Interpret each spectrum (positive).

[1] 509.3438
321.2055 20 C17H30NaO4+ (loss of C10H20O3)
322.2105 5
323.2086 1
325.2006 7
326.2030 2
349.2373 15 C19H34NaO4+ (loss of C8H16O3)
350.2372 4
353.2311 13
354.2350 4
509.3454 100 C27H50NaO7+ (precursor)
Interpretation: Ion formula probably C27H50NaO7+. Retention 7.5 min.

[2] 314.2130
146.0604 16 C9H8NO+ (loss of C11H20O)
147.0686 7
175.0632 39
176.0686 7
186.0580 17 C11H8NO2+ (loss of C9H20)
187.0618 5
188.0716 18 C11H10NO2+ (loss of C9H18)
189.0799 6
312.1946 12
314.2132 100 C20H28NO2+ (precursor)
Interpretation: Ion C20H28NO2+, likely [M+H]+ of C20H27NO2; structure open. Retention 7.8 min.
Structure candidates for C20H27NO2 [M+H]+, most likely first: 1-hydroxy-2-[(Z)-undec-4-enyl]quinolin-4-one, CCCCCCC=CCCCc1cc(=O)c2ccccc2n1O: 13%; 1-methoxy-3-methyl-2-[(E)-non-2-enyl]quinolin-4-one, CCCCCCC=CCc1c(C)c(=O)c2ccccc2n1OC: 4%; something else: 83%

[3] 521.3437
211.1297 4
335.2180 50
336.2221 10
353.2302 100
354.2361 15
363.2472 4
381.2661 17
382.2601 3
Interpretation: Formula candidates: C29H49N2O4S+, score 0.11. Retention 7.4 min.

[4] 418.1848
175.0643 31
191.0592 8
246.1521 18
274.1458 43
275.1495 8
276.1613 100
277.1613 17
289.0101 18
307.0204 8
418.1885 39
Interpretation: Formula candidates: C22H28NO7+, score 0.10. Retention 4.0 min.

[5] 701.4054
211.1323 3
315.1064 26
316.1113 5
333.1161 6
409.2910 28 C22H42NaO5+
410.2948 7
503.2436 10 C22H40NaO11+ (loss of C12H22O2)
555.3462 13 C26H51O12+ (loss of C8H11NaO)
556.3516 4
701.4076 100 C34H62NaO13+ (precursor)
Interpretation: Tentatively CCCCCCCCCC(CC(=O)O)OC(=O)CC(CCCCCCC)OC1OC(C)C(O)C(O)C1OC1OC(C)C(O)C(O)C1O or a related isomer (C34H62O13, [M+Na]+). Retention 6.0 min.
Structure candidates for C34H62O13 [M+Na]+, most likely first: CCCCCCCCCC(CC(=O)O)OC(=O)CC(CCCCCCC)OC1OC(C)C(O)C(O)C1OC1OC(C)C(O)C(O)C1O: 38%; something else: 62%

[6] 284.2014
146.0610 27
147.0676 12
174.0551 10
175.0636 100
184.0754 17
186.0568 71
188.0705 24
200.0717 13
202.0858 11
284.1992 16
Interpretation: Likely calcium adduct ion: CaC13H30N3O+. Retention 5.3 min.

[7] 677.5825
359.3046 13
377.3153 52
378.3066 33 C23H40NO3+
395.3241 54
396.3228 14
397.3403 16 C23H45N2O3+
413.3373 16 C23H45N2O4+
537.4820 22
659.5678 13 C41H75N2O4+ (loss of H2O)
677.5791 100 C41H77N2O5+ (precursor)
Interpretation: Ion formula C41H77N2O5+; adduct and structure open. Retention 8.0 min.

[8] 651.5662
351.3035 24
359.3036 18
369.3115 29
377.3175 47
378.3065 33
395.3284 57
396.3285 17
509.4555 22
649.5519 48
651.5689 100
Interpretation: Formula candidates: C39H75N2O5+, score 0.34. Retention 7.5 min.

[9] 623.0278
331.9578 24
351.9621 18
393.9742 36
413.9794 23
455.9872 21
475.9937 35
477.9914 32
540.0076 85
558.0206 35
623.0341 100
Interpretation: Formula candidates: C27H15N2O14S+, score 0.13. Retention 4.2 min.

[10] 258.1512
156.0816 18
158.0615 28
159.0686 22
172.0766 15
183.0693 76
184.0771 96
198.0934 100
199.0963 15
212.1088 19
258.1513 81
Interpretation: Mass differences fit C2H6O to 212.1088. Formula candidates: C16H20NO2+, score 0.90. If right, neutral C16H19NO2, [M+H]+. Assuming C16H20NO2+: main product ions: 212.1088 C14H14NO+, 198.0934 C13H12NO+, 184.0771 C12H10NO+, 172.0766 C11H10NO+, 158.0615 C10H8NO+, 156.0816 C11H10N+. Retention 3.9 min.

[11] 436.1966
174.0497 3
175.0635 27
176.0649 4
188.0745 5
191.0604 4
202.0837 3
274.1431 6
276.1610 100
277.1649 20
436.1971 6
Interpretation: Formula candidates: C26H30NO3S+, score 0.38. Retention 4.0 min.

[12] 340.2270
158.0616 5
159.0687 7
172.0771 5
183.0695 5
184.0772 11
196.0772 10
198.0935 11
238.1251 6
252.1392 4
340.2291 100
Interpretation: Formula candidates: C22H30NO2+, score 0.87. If right, neutral C22H29NO2, [M+H]+. Assuming C22H30NO2+: fragments: 252.1392 C17H18NO+, 238.1251 C16H16NO+, 198.0935 C13H12NO+, 196.0772 C13H10NO+, 184.0772 C12H10NO+, 172.0771 C11H10NO+, 158.0616 C10H8NO+. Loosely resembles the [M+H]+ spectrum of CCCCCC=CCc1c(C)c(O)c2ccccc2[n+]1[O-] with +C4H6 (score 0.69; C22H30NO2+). Retention 5.7 min.

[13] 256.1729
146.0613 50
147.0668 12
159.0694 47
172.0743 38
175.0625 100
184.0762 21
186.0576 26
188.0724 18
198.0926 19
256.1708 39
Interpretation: Likely calcium adduct ion: CaC13H28O2+. Retention 4.4 min.

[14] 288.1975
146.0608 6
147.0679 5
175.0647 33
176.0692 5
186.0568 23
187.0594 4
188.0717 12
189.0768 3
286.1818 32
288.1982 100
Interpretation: Ion formula C18H26NO2+; adduct and structure open. Retention 5.6 min.

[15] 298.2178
158.0596 2 C10H8NO+ (loss of C10H20)
159.0689 22
160.0736 4
172.0760 28 C11H10NO+ (loss of C9H18)
173.0813 6
184.0764 2 C12H10NO+ (loss of C8H18)
186.0902 3 C12H12NO+ (loss of C8H16)
198.0922 3 C13H12NO+ (loss of C7H16)
296.2012 3
298.2178 100 C20H28NO+ (precursor)
Interpretation: Tentatively CCCCCCCCC=CCc1cc(=O)c2ccccc2[nH]1 or a related isomer (C20H27NO, [M+H]+). Class: Quinolines and derivatives. Retention 5.3 min.
Structure candidates for C20H27NO [M+H]+, most likely first: CCCCCCCCC=CCc1cc(=O)c2ccccc2[nH]1: 53%; 2-[(E)-dec-1-enyl]-1-methylquinolin-4-one, CCCCCCCCC=Cc1cc(=O)c2ccccc2n1C: 6%; 2-octyl-1-prop-1-enylquinolin-4-one, CC=Cn1c(CCCCCCCC)cc(=O)c2ccccc21: 4%; something else: 37%

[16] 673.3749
211.1324 6
315.1064 31
316.1083 5
333.1167 6
381.2619 34
382.2646 9
503.2444 14 C22H40NaO11+ (loss of C10H18O2)
527.3184 17 C26H48NaO9+ (loss of C6H10O4)
528.3209 6
673.3776 100 C32H58NaO13+ (precursor)
Interpretation: Tentatively Rha-Rha-C10-C10, CCCCCCCC(CC(=O)O)OC(=O)CC(CCCCCCC)OC1OC(C)C(O)C(O)C1OC1OC(C)C(O)C(O)C1O or a related isomer (C32H58O13, [M+Na]+). Retention 5.5 min.
Structure candidates for C32H58O13 [M+Na]+, most likely first: Rha-Rha-C10-C10, CCCCCCCC(CC(=O)O)OC(=O)CC(CCCCCCC)OC1OC(C)C(O)C(O)C1OC1OC(C)C(O)C(O)C1O: 67%; CCCCCCCC(CC(=O)O)OC(=O)CC(CCCCCCC)OC1OC(C)C(O)C(OC2OC(C)C(O)C(O)C2O)C1O: 6%; CCCCCCCC(CC(=O)O)OC(=O)CC(CCCCCCC)OC1(OC2OC(C)C(O)C(O)C2O)COC(C)C(O)C1O: 5%; CCCCCC(C)C(CC(=O)O)OC(=O)CC(OC1OC(C)C(O)C(O)C1OC1OC(C)C(O)C(O)C1O)C(C)CCCCC: 4%; something else: 18%

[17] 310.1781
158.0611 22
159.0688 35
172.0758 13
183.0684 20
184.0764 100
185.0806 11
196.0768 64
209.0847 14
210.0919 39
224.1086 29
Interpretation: Formula candidates: C15H24N3O4+, score 0.30; C20H24NO2+, score 0.18. Retention 5.0 min.

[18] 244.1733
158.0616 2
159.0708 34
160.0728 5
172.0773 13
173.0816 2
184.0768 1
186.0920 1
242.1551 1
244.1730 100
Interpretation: Ion formula probably C16H22NO+. A better scan would help confirm this. Retention 4.1 min.

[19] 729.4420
315.1065 24
316.1111 4
333.1158 4
381.2588 5
437.3244 25
438.3277 9
531.2740 7 C24H44NaO11+ (loss of C12H22O2)
583.3816 9 C30H56NaO9+ (loss of C6H10O4)
584.3824 4
729.4417 100 C36H66NaO13+ (precursor)
Interpretation: Ion C36H66NaO13+, likely [M+Na]+ of C36H66O13; structure open. Class: Fatty Acyls. Retention 6.6 min.
Structure candidates for C36H66O13 [M+Na]+, most likely first: CCCCCCCCCC(CC(=O)O)OC(=O)CC(CCCCCCCCC)OC1OC(C)C(O)C(O)C1OC1OC(C)C(O)C(O)C1O: 48%; something else: 52%

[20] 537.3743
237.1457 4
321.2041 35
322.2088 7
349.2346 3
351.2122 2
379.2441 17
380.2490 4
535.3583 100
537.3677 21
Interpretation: Formula candidates: C30H53N2O4S+, score 0.16. Retention 7.7 min.

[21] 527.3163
211.1325 7
357.1896 19
358.1973 3
381.2603 19 C20H38NaO5+ (loss of C6H10O4)
382.2653 5
527.3168 100 C26H48NaO9+ (precursor)
Interpretation: [M+Na]+ of C26H48O9; probably Rha-C10-C10, CCCCCCCC(CC(=O)O)OC(=O)CC(CCCCCCC)OC1OC(C)C(O)C(O)C1O or a near isomer. Class: Fatty Acyls. Retention 5.9 min.
Structure candidates for C26H48O9 [M+Na]+, most likely first: Rha-C10-C10, CCCCCCCC(CC(=O)O)OC(=O)CC(CCCCCCC)OC1OC(C)C(O)C(O)C1O: 81%; something else: 19%

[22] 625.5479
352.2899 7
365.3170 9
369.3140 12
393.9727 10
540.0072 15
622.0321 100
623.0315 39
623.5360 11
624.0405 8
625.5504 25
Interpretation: Ion formula probably C37H73N2O5+. A better scan would help confirm this. Much of the strong signal is not assigned to this ion. Retention 7.6 min.

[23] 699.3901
211.1333 6
315.1062 30
316.1068 7
333.1170 6
357.1913 7
407.2763 33 C22H40NaO5+
408.2793 10
503.2471 14
553.3339 12 C28H50NaO9+ (loss of C6H10O4)
699.3913 100 C34H60NaO13+ (precursor)
Interpretation: Ion C34H60NaO13+, likely [M+Na]+ of C34H60O13; structure open. Class: Fatty Acyls. Retention 5.9 min.
Structure candidates for C34H60O13 [M+Na]+, most likely first: CCCCCCCC=CC(CC(=O)O)OC(=O)CC(CCCCCCC)OC1OC(C)C(O)C(O)C1OC1OC(C)C(O)C(O)C1O (in silico): 12%; something else: 88%

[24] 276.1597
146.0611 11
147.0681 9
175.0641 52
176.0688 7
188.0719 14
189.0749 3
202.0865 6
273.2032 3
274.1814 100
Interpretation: Ion C16H22NO3+, likely [M+H]+ of C16H21NO3; structure open. Retention 5.0 min.

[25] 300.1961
158.0614 5 C10H8NO+ (loss of C9H18O)
159.0692 62
160.0721 18
172.0765 81 C11H10NO+ (loss of C8H16O)
173.0809 19
184.0762 13 C12H10NO+ (loss of C7H16O)
186.0896 7
198.0918 9 C13H12NO+ (loss of C6H14O)
298.2166 100
300.2002 18 C19H26NO2+ (precursor)
Interpretation: Ion C19H26NO2+, likely [M+H]+ of C19H25NO2; structure open. Class: Quinolines and derivatives. Retention 5.1 min.
Structure candidates for C19H25NO2 [M+H]+, most likely first: 1-hydroxy-3-methyl-2-[(E)-non-2-enyl]quinolin-4-one, CCCCCCC=CCc1c(C)c(=O)c2ccccc2n1O: 48%; something else: 52%

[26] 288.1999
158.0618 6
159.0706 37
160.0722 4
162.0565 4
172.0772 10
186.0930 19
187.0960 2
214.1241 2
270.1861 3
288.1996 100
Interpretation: Ion formula C18H26NO2+; adduct and structure open. Retention 4.9 min.

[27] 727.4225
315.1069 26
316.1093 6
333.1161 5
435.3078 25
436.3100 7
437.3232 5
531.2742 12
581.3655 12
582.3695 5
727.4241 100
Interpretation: Mass differences fit C6H10O4 to 581.3655. Formula candidates: C45H59O8+, score 0.17. Retention 6.4 min.

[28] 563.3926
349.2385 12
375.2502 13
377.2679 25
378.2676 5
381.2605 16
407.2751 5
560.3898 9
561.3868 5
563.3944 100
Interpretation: Formula candidates: C28H55N2O9+, score 0.11. Retention 8.2 min.

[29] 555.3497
187.0591 1
211.1334 5
239.1629 4
357.1903 16
358.1945 3
385.2207 4
386.2250 1
409.2934 19 C22H42NaO5+ (loss of C6H10O4)
410.2977 5
555.3519 100 C28H52NaO9+ (precursor)
Interpretation: Tentatively CCCCCCCCCC(CC(=O)O)OC(=O)CC(CCCCCCC)OC1OC(C)C(O)C(O)C1O or a related isomer (C28H52O9, [M+Na]+). Class: Fatty Acyls. Retention 6.5 min.
Structure candidates for C28H52O9 [M+Na]+, most likely first: CCCCCCCCCC(CC(=O)O)OC(=O)CC(CCCCCCC)OC1OC(C)C(O)C(O)C1O: 40%; CCCCCCCCCC(CC(=O)OC(CCCCCCC)CC(=O)O)OC1OC(C)C(O)C(O)C1O: 15%; something else: 45%

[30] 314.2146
146.0615 11 C9H8NO+ (loss of C11H20O)
147.0679 7
174.0543 3 C10H8NO2+ (loss of C10H20)
175.0640 32
176.0667 4
186.0563 12 C11H8NO2+ (loss of C9H20)
188.0713 21 C11H10NO2+ (loss of C9H18)
189.0781 6
312.1962 9
314.2122 100 C20H28NO2+ (precursor)
Interpretation: Ion C20H28NO2+, likely [M+H]+ of C20H27NO2; structure open. Class: Quinolines and derivatives. Retention 6.8 min.
Structure candidates for C20H27NO2 [M+H]+, most likely first: 1-hydroxy-2-[(Z)-undec-4-enyl]quinolin-4-one, CCCCCCC=CCCCc1cc(=O)c2ccccc2n1O: 13%; 1-methoxy-3-methyl-2-[(E)-non-2-enyl]quinolin-4-one, CCCCCCC=CCc1c(C)c(=O)c2ccccc2n1OC: 4%; something else: 83%

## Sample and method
Listed for the study as a whole: Streptomyces cattleya RLe1, Streptomyces mobaraensis RLe3, Streptomyces albospinus RLe7, Streptomyces sp. RLe9
Acquired on: micrOTOF-Q II
Preparation in this study: Cultures extracted with MeOH/ACN; LC-MS/MS on micrOTOF-Q II.
Material: culture extract
Extract: MeOH/ACN
Treatment: co-culture with Pseudomonas aeruginosa PAO1
Data set: Endophytic actinobacteria L ericoides interacting with Pathogens Bs3610 and PAO1
MassIVE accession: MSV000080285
